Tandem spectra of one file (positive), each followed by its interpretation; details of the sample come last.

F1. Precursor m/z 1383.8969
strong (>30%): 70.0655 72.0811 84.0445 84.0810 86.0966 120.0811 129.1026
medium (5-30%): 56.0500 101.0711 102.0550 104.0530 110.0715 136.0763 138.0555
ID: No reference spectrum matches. Formula: undetermined. Small ions: 138.0555 C7H8NO2+, 136.0763 C8H10NO+, 129.1026 C6H13N2O+, 120.0811 C8H10N+, 110.0715 C5H8N3+, 102.0550 C4H8NO2+, 101.0711 C4H9N2O+, 86.0966 C5H12N+, 84.0810 C5H10N+, 84.0445 C4H6NO+, 72.0811 C4H10N+, 70.0655 C4H8N+, 56.0500 C3H6N+. Often a marker: 136.0763 (tyrosine immonium), 120.0811 (phenylalanine immonium), 110.0715 (histidine immonium); isomers are possible. RT = 239 s

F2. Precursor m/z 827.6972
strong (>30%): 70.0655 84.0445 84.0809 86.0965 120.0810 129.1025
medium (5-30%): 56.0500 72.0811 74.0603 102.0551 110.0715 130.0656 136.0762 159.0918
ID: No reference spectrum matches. Formula: undetermined. Small ions: 159.0918 C10H11N2+, 136.0762 C8H10NO+, 130.0656 C9H8N+, 129.1025 C6H13N2O+, 120.0810 C8H10N+, 110.0715 C5H8N3+, 102.0551 C4H8NO2+, 86.0965 C5H12N+, 84.0809 C5H10N+, 84.0445 C4H6NO+, 74.0603 C3H8NO+, 72.0811 C4H10N+, 70.0655 C4H8N+, 56.0500 C3H6N+. Often a marker: 159.0918 (tryptophan immonium), 136.0762 (tyrosine immonium), 120.0810 (phenylalanine immonium); isomers are possible. RT = 265 s

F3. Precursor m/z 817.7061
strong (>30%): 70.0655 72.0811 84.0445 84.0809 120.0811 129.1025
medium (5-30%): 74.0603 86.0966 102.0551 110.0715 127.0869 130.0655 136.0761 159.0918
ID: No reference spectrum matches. Formula: undetermined. Small ions: 159.0918 C10H11N2+, 136.0761 C8H10NO+, 130.0655 C9H8N+, 129.1025 C6H13N2O+, 127.0869 C6H11N2O+, 120.0811 C8H10N+, 110.0715 C5H8N3+, 102.0551 C4H8NO2+, 86.0966 C5H12N+, 84.0809 C5H10N+, 84.0445 C4H6NO+, 74.0603 C3H8NO+, 72.0811 C4H10N+, 70.0655 C4H8N+. Often a marker: 159.0918 (tryptophan immonium), 136.0761 (tyrosine immonium), 130.0655 (indole methylene); isomers are possible. RT = 223 s

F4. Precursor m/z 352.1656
strong (>30%): 59.0496 [C3H7O+] 101.0598 [C5H9O2+] 115.0755 [C6H11O2+] 120.0810 [C8H10N+] 188.0711 [C11H10NO2+] 205.0976 [C11H13N2O2+]
medium (5-30%): 57.0340 [C3H5O+] 89.0597 91.8882 103.0754 [C5H11O2+] 121.0841 161.1170 204.9777 232.9722
ID: [M+H]+ of C20H21N3O3; probably H-phe-trp-oh, NC(Cc1ccccc1)C(=O)NC(Cc1c[nH]c2ccccc12)C(=O)O or a near isomer. A better scan would help confirm this. RT = 174 s.
Structure candidates for C20H21N3O3 [M+H]+, most likely first: H-phe-trp-oh, NC(Cc1ccccc1)C(=O)NC(Cc1c[nH]c2ccccc12)C(=O)O: 90% | none of these: 10%

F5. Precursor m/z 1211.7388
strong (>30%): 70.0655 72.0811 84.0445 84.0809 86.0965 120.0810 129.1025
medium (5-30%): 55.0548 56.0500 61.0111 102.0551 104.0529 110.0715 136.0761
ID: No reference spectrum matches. Formula: undetermined. Small ions: 136.0761 C8H10NO+, 129.1025 C6H13N2O+, 120.0810 C8H10N+, 110.0715 C5H8N3+, 102.0551 C4H8NO2+, 86.0965 C5H12N+, 84.0809 C5H10N+, 84.0445 C4H6NO+, 72.0811 C4H10N+, 70.0655 C4H8N+, 56.0500 C3H6N+, 55.0548 C4H7+. Often a marker: 136.0761 (tyrosine immonium), 120.0810 (phenylalanine immonium), 110.0715 (histidine immonium); isomers are possible. RT = 221 s

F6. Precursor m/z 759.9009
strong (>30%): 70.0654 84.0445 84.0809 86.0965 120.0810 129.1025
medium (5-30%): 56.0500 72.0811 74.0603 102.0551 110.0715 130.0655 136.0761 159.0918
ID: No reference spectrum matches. Formula: undetermined. Small ions: 159.0918 C10H11N2+, 136.0761 C8H10NO+, 130.0655 C9H8N+, 129.1025 C6H13N2O+, 120.0810 C8H10N+, 110.0715 C5H8N3+, 102.0551 C4H8NO2+, 86.0965 C5H12N+, 84.0809 C5H10N+, 84.0445 C4H6NO+, 74.0603 C3H8NO+, 72.0811 C4H10N+, 70.0654 C4H8N+, 56.0500 C3H6N+. Often a marker: 159.0918 (tryptophan immonium), 120.0810 (phenylalanine immonium), 110.0715 (histidine immonium); isomers are possible. RT = 255 s

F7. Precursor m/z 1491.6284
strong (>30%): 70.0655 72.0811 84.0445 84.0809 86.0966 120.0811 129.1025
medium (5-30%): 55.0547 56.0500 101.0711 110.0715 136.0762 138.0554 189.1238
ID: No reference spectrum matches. Formula: undetermined. Small ions: 138.0554 C7H8NO2+, 136.0762 C8H10NO+, 129.1025 C6H13N2O+, 120.0811 C8H10N+, 110.0715 C5H8N3+, 101.0711 C4H9N2O+, 86.0966 C5H12N+, 84.0809 C5H10N+, 84.0445 C4H6NO+, 72.0811 C4H10N+, 70.0655 C4H8N+, 56.0500 C3H6N+, 55.0547 C4H7+. Often a marker: 136.0762 (tyrosine immonium), 120.0811 (phenylalanine immonium), 110.0715 (histidine immonium); isomers are possible. RT = 247 s

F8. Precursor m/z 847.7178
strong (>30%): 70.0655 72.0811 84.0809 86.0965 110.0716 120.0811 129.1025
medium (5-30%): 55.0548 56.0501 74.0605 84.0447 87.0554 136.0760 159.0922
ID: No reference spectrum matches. Formula: undetermined. Small ions: 159.0922 C10H11N2+, 136.0760 C8H10NO+, 129.1025 C6H13N2O+, 120.0811 C8H10N+, 110.0716 C5H8N3+, 87.0554 C3H7N2O+, 86.0965 C5H12N+, 84.0809 C5H10N+, 84.0447 C4H6NO+, 74.0605 C3H8NO+, 72.0811 C4H10N+, 70.0655 C4H8N+, 56.0501 C3H6N+, 55.0548 C4H7+. Often a marker: 136.0760 (tyrosine immonium), 120.0811 (phenylalanine immonium), 110.0716 (histidine immonium); isomers are possible. RT = 231 s

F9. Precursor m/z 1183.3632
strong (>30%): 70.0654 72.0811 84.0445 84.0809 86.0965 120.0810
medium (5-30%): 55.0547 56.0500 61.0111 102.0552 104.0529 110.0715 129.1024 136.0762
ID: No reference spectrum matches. Formula: undetermined. Small ions: 136.0762 C8H10NO+, 129.1024 C6H13N2O+, 120.0810 C8H10N+, 110.0715 C5H8N3+, 102.0552 C4H8NO2+, 86.0965 C5H12N+, 84.0809 C5H10N+, 84.0445 C4H6NO+, 72.0811 C4H10N+, 70.0654 C4H8N+, 56.0500 C3H6N+, 55.0547 C4H7+. Often a marker: 136.0762 (tyrosine immonium), 120.0810 (phenylalanine immonium), 110.0715 (histidine immonium); isomers are possible. RT = 230 s

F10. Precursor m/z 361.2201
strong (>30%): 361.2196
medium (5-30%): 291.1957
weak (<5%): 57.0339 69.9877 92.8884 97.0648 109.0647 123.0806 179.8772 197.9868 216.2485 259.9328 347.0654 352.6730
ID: Ion formula C16H34NaO7+; adduct and structure open. Another ion of the same compound would help confirm this. RT = 175 s

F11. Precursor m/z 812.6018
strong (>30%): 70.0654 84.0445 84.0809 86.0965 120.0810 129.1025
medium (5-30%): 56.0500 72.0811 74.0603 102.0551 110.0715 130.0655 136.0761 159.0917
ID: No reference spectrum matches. Formula: undetermined. Small ions: 159.0917 C10H11N2+, 136.0761 C8H10NO+, 130.0655 C9H8N+, 129.1025 C6H13N2O+, 120.0810 C8H10N+, 110.0715 C5H8N3+, 102.0551 C4H8NO2+, 86.0965 C5H12N+, 84.0809 C5H10N+, 84.0445 C4H6NO+, 74.0603 C3H8NO+, 72.0811 C4H10N+, 70.0654 C4H8N+, 56.0500 C3H6N+. Often a marker: 159.0917 (tryptophan immonium), 136.0761 (tyrosine immonium), 120.0810 (phenylalanine immonium); isomers are possible. RT = 255 s

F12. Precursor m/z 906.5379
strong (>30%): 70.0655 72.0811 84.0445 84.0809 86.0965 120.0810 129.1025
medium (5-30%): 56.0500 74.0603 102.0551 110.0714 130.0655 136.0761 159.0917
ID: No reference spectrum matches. Formula: undetermined. Small ions: 159.0917 C10H11N2+, 136.0761 C8H10NO+, 130.0655 C9H8N+, 129.1025 C6H13N2O+, 120.0810 C8H10N+, 110.0714 C5H8N3+, 102.0551 C4H8NO2+, 86.0965 C5H12N+, 84.0809 C5H10N+, 84.0445 C4H6NO+, 74.0603 C3H8NO+, 72.0811 C4H10N+, 70.0655 C4H8N+, 56.0500 C3H6N+. Often a marker: 159.0917 (tryptophan immonium), 136.0761 (tyrosine immonium), 120.0810 (phenylalanine immonium); isomers are possible. RT = 254 s

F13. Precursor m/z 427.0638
strong (>30%): 251.0315 [C13H8NaO4+]
medium (5-30%): 70.0654 86.0602 110.0714 118.1371 120.0809 199.0218 [C6H8NaO6+] 252.0350 269.0428 [C13H10NaO5+] 328.9894 381.3634
weak (<5%): 98.0354 124.0472 414.4542
ID: C19H16NaO10+; most likely C19H16O10 as [M+Na]+. No structure assigned. Another ion of the same compound would help confirm this. RT = 162 s

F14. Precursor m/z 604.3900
strong (>30%): 89.0597 [C4H9O2+] 103.0391 [C4H7O3+]
medium (5-30%): 59.0497 [C3H7O+] 87.0441 [C4H7O2+] 101.0598 [C5H9O2+] 103.0755 [C5H11O2+] 104.0426 117.0549 [C5H9O3+] 133.0864 [C6H13O3+] 147.1019 [C7H15O3+] 191.1287 [C9H19O4+] 251.2986 380.6676 408.2890
ID: C27H58NO13+; most likely C27H54O13 as [M+NH4]+. No structure assigned. RT = 208 s.
Structure candidates for C27H54O13 [M+NH4]+, most likely first: COCCOCCOCCOCCOCCOCCOCCOCCOCCOCCOCC(=O)OC(C)(C)C: 10% | none of these: 90%

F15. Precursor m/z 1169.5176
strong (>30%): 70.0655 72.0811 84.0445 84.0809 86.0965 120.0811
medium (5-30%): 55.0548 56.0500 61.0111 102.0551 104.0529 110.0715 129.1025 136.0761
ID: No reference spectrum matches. Formula: undetermined. Small ions: 136.0761 C8H10NO+, 129.1025 C6H13N2O+, 120.0811 C8H10N+, 110.0715 C5H8N3+, 102.0551 C4H8NO2+, 86.0965 C5H12N+, 84.0809 C5H10N+, 84.0445 C4H6NO+, 72.0811 C4H10N+, 70.0655 C4H8N+, 56.0500 C3H6N+, 55.0548 C4H7+. Often a marker: 136.0761 (tyrosine immonium), 120.0811 (phenylalanine immonium), 110.0715 (histidine immonium); isomers are possible. RT = 220 s

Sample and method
Species: Homo sapiens
MS platform: Q Exactive
Study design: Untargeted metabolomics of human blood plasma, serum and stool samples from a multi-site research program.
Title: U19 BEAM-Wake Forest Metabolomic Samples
Tags: Serum, Plasma, Fecal
